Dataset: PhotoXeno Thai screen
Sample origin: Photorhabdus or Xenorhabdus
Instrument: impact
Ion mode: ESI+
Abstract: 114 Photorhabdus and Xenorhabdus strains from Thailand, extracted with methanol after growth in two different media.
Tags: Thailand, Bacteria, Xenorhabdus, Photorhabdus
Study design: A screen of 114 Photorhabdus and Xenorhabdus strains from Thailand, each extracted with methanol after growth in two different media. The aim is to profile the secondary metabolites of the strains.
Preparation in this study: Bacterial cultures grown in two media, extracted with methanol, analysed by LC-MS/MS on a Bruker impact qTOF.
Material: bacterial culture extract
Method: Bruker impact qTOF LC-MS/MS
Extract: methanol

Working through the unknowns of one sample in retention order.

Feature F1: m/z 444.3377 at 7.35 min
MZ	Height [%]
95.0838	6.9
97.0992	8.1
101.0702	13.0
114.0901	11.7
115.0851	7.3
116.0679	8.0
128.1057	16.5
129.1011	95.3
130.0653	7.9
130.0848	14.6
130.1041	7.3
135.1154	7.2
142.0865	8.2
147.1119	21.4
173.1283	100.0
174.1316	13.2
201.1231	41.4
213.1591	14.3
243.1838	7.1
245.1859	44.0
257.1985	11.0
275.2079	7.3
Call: Fragments with one fitting formula: 115.0851 C5H11N2O+, 101.0702 C4H9N2O+, 97.0992 C7H13+.

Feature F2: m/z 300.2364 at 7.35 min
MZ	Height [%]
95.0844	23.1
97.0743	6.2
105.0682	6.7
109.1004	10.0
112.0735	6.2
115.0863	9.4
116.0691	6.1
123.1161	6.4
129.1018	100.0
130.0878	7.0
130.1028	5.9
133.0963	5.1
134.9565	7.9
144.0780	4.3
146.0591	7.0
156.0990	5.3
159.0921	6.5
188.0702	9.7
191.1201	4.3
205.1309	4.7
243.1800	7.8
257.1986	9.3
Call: Fragments with one fitting formula: 115.0863 C5H11N2O+.

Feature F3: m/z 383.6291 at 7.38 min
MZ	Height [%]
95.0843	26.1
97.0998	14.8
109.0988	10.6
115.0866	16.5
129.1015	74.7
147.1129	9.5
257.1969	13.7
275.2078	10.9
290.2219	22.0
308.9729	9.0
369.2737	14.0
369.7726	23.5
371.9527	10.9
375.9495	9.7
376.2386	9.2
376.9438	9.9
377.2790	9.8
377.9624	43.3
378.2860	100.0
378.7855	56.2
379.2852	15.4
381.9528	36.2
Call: Fragments with one fitting formula: 115.0866 C5H11N2O+, 97.0998 C7H13+.
